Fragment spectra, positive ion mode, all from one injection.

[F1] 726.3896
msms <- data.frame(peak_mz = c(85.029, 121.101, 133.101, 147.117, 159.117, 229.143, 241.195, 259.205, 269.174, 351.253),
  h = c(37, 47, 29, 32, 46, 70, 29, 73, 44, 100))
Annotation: Best ion formula, uncertain: C33H60NO16+. Confidence 0.56. It comes off at 6.5 min.
Annotated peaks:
  85.029: C4H5O2+
  229.143: C12H21O4+
  241.195: C18H25+
  259.205: C18H27O+
  269.174: C15H25O4+
  351.253: C21H35O4+

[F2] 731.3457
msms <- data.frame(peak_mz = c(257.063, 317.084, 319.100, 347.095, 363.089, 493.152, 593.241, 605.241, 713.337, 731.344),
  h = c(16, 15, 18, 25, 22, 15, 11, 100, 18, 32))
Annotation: Best ion formula, uncertain: C33H56NaO16+. Confidence 0.69. It comes off at 6.5 min.
Annotated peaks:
  257.063: C9H14NaO7+
  317.084: C11H18NaO9+
  319.100: C11H20NaO9+
  347.095: C12H20NaO10+
  363.089: C12H20NaO11+
  493.152: C18H30NaO14+
  593.241: C24H42NaO15+
  605.241: C25H42NaO15+
  713.337: C33H54NaO15+
  731.344: C33H56NaO16+ precursor

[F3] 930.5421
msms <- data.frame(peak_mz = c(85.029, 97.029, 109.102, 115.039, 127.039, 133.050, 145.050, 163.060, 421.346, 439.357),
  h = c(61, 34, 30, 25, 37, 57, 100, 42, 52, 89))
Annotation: [M+NH4]+ of C47H76O17; a weak lead is CC1(C)CCC2(C(=O)O)CCC3(C)C(=CCC4C5(C)CCC(OC6OC(COC7OCC(O)C(O)C7O)C(O)C(O)C6OC6OC(CO)C(O)C(O)C6O)C(C)(C)C5CCC43C)C2C1 or something close to it. Confidence 0.52. It comes off at 6.6 min.
Annotated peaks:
  85.029: C4H5O2+
  97.029: C5H5O2+
  109.102: C8H13+
  115.039: C5H7O3+
  133.050: C5H9O4+
  163.060: C6H11O5+
  421.346: C30H45O+
  439.357: C30H47O2+

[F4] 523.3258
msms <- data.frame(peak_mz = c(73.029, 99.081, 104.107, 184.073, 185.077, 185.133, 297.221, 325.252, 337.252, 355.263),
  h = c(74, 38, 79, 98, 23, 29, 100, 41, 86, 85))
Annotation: Fragments with one fitting formula: 104.107 C5H14NO+, 99.081 C6H11O+, 73.029 C3H5O2+. Commonly read as 104.107 (choline), though other structures fit. No confident formula. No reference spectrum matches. It comes off at 6.6 min.

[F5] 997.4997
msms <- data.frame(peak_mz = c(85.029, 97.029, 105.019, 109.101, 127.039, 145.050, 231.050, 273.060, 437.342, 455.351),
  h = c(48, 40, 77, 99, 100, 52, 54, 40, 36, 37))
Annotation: Likely formula C50H76O20 ([M+H]+, ion C50H77O20+). Confidence 0.84. It comes off at 6.7 min.
Annotated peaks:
  85.029: C4H5O2+
  97.029: C5H5O2+
  105.019: C3H5O4+
  109.101: C8H13+
  231.050: C9H11O7+
  273.060: C11H13O8+
  437.342: C30H45O2+
  455.351: C30H47O3+

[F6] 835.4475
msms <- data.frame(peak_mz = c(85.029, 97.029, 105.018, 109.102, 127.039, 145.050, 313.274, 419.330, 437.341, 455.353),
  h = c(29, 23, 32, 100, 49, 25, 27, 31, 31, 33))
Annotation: Best ion formula, uncertain: C44H67O15+. This scan alone may not settle the call. Confidence 0.81. It comes off at 6.7 min.
Annotated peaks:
  85.029: C4H5O2+
  97.029: C5H5O2+
  105.018: C3H5O4+
  109.102: C8H13+
  313.274: C19H37O3+
  419.330: C30H43O+
  437.341: C30H45O2+
  455.353: C30H47O3+

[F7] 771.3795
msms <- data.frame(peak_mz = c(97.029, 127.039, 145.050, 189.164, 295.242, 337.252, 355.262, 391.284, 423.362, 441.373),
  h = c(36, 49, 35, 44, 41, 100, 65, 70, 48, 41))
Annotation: Likely formula C38H58O16 ([M+H]+, ion C38H59O16+). Confidence 0.82. It comes off at 6.7 min.
Annotated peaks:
  97.029: C5H5O2+
  189.164: C14H21+
  295.242: C22H31+
  337.252: C24H33O+
  355.262: C24H35O2+
  391.284: C24H39O4+
  423.362: C30H47O+
  441.373: C30H49O2+

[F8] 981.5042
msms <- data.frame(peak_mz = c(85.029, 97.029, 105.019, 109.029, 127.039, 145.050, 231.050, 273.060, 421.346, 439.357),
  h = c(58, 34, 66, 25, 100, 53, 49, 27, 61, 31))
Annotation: Best ion formula, uncertain: C50H77O19+. Confidence 0.87. It comes off at 6.8 min.
Annotated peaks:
  85.029: C4H5O2+
  97.029: C5H5O2+
  105.019: C3H5O4+
  109.029: C6H5O2+
  231.050: C9H11O7+
  273.060: C11H13O8+
  421.346: C30H45O+
  439.357: C30H47O2+

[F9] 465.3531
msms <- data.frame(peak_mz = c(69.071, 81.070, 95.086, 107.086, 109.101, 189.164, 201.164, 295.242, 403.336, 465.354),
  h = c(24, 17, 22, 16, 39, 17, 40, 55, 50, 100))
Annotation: Fragments with one fitting formula: 109.101 C8H13+, 107.086 C8H11+, 95.086 C7H11+, 81.070 C6H9+, 69.071 C5H9+. Ranked ion formulas (unconfirmed): C35H45+, score 0.34. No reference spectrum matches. It comes off at 7.0 min.

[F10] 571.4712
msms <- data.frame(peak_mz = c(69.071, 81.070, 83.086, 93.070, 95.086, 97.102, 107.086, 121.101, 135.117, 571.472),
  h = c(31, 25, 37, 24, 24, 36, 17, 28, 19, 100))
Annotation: Best ion formula, uncertain: C37H63O4+. It comes off at 7.0 min.
Annotated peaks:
  69.071: C5H9+
  81.070: C6H9+
  83.086: C6H11+
  93.070: C7H9+
  95.086: C7H11+
  97.102: C7H13+
  107.086: C8H11+
  571.472: C37H63O4+ precursor

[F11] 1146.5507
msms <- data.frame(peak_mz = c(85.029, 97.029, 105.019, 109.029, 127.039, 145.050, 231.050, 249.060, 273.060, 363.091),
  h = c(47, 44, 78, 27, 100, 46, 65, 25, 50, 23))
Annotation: Fragments with one fitting formula: 109.029 C6H5O2+, 105.019 C3H5O4+, 97.029 C5H5O2+, 85.029 C4H5O2+. No confident formula. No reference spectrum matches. It comes off at 7.1 min.

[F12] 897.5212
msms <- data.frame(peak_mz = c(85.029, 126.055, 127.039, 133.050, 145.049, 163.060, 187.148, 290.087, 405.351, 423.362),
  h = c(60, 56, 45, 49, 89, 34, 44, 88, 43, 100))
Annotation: Best ion formula, uncertain: C47H77O16+. Confidence 0.82. It comes off at 7.1 min.
Annotated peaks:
  85.029: C4H5O2+
  133.050: C5H9O4+
  163.060: C6H11O5+
  405.351: C30H45+
  423.362: C30H47O+

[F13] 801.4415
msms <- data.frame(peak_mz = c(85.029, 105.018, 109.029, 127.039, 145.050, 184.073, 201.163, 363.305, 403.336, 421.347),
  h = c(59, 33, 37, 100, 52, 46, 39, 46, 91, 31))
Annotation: Fragments with one fitting formula: 109.029 C6H5O2+, 105.018 C3H5O4+, 85.029 C4H5O2+. No confident formula. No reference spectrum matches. It comes off at 7.2 min.

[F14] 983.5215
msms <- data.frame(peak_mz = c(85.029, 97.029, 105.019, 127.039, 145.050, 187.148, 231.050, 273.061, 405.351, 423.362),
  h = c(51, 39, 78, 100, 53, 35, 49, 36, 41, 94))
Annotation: Best ion formula, uncertain: C50H79O19+. Confidence 0.60. It comes off at 7.2 min.
Annotated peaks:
  85.029: C4H5O2+
  97.029: C5H5O2+
  105.019: C3H5O4+
  231.050: C9H11O7+
  273.061: C11H13O8+
  405.351: C30H45+
  423.362: C30H47O+

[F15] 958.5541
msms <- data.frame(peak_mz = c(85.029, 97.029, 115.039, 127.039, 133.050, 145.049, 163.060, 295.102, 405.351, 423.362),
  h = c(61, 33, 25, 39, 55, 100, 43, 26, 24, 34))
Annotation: Fragments with one fitting formula: 133.050 C5H9O4+, 115.039 C5H7O3+, 97.029 C5H5O2+, 85.029 C4H5O2+. No confident formula. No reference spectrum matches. It comes off at 7.3 min.

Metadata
Organism: Thalictrum dioicum
Mass spectrometer: Orbitrap Fusion
Sample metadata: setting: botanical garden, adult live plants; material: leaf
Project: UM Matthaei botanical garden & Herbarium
